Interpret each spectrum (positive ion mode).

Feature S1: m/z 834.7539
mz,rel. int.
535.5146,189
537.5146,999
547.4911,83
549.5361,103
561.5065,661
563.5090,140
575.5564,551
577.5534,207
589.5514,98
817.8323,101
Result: Tentative composition C52H100NO6+. Eluted at 27.6 min.

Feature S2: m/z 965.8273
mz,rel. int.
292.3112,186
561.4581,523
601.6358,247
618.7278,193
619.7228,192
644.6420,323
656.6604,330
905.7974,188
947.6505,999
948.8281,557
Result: Tentative composition C61H109N2O6+. Another ion of the same compound would help confirm this. Eluted at 27.6 min.

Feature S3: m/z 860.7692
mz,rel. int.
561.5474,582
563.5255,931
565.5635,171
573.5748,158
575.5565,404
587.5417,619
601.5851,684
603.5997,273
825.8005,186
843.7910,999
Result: Tentative composition C54H102NO6+. Eluted at 27.7 min.

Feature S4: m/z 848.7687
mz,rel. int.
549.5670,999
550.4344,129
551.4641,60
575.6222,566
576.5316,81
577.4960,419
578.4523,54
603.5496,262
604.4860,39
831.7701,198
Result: Composition C53H102NO6+; not identified further. A better scan would help confirm this. Eluted at 27.7 min.

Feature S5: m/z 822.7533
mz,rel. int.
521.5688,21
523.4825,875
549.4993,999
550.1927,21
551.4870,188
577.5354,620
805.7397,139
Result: Tentative composition C51H100NO6+. Eluted at 27.7 min.

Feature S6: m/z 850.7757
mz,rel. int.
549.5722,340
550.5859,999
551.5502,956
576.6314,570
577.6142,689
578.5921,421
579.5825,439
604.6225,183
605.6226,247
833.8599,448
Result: Tentative composition C53H102NO6+. What was isolated is the M+2 isotope of that ion. Eluted at 27.7 min.

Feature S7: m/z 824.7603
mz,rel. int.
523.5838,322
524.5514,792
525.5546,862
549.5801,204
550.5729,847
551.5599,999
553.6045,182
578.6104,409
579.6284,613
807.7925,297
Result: Tentative composition C51H100NO6+. What was isolated is the M+2 isotope of that ion. Eluted at 27.8 min.

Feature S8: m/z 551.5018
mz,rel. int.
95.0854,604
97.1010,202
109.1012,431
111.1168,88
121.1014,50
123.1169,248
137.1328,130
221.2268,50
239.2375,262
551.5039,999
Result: Formula candidates: C35H67O4+, score 0.75. Under C35H67O4+: main product ions: 239.2375 C16H31O+, 221.2268 C16H29+, 137.1328 C10H17+, 123.1169 C9H15+, 121.1014 C9H13+, 111.1168 C8H15+, 109.1012 C8H13+, 97.1010 C7H13+, 95.0854 C7H11+. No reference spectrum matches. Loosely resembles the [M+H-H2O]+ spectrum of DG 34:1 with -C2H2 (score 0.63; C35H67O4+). Eluted at 27.8 min.

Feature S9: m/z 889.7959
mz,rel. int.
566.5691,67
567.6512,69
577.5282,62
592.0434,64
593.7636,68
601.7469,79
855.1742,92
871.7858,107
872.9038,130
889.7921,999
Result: Composition C55H105N2O6+; not identified further. Another ion of the same compound would help confirm this. Eluted at 27.8 min.

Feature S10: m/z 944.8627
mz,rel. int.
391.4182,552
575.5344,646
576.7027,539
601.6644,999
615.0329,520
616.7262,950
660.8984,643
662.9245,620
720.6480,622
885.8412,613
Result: Composition C60H114NO6+; not identified further. Eluted at 27.8 min.

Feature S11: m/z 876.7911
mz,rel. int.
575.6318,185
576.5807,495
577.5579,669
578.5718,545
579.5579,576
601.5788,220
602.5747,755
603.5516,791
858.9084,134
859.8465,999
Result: Tentative composition C55H104NO6+. What was isolated is the M+2 isotope of that ion. Eluted at 27.9 min.

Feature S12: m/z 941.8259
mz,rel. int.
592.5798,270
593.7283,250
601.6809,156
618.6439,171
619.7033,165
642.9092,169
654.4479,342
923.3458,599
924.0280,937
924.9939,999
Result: Tentative composition C59H109N2O6+. Another ion of the same compound would help confirm this. Eluted at 27.9 min.

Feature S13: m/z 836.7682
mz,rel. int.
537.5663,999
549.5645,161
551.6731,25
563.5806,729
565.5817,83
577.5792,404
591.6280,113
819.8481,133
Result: Tentative composition C52H102NO6+. A better scan would help confirm this. Eluted at 27.9 min.

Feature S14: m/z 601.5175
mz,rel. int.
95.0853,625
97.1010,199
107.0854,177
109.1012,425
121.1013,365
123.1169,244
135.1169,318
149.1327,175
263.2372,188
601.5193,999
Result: Ion C39H69O4+, likely [M+H-H2O]+ of C39H70O5; structure open. (p = 0.85). Eluted at 27.9 min.
Peak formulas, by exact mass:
95.0853 = C7H11+
97.1010 = C7H13+
107.0854 = C8H11+
109.1012 = C8H13+
121.1013 = C9H13+
123.1169 = C9H15+
135.1169 = C10H15+
149.1327 = C11H17+
263.2372 = C18H31O+
601.5193 = C39H69O4+ precursor

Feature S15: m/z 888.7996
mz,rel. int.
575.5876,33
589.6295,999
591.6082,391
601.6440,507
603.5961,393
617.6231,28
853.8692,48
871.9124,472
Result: Tentative composition C56H106NO6+. A better scan would help confirm this. (p = 0.76). Eluted at 27.9 min.
Peak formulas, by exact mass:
589.6295 = C41H81O+
591.6082 = C40H79O2+

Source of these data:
Organism: Homo sapiens
Instrument: LTQ Velos ETD
Clinical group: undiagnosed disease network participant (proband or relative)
Method: LC-MS/MS lipidomics positive mode
Material: blood plasma
Title: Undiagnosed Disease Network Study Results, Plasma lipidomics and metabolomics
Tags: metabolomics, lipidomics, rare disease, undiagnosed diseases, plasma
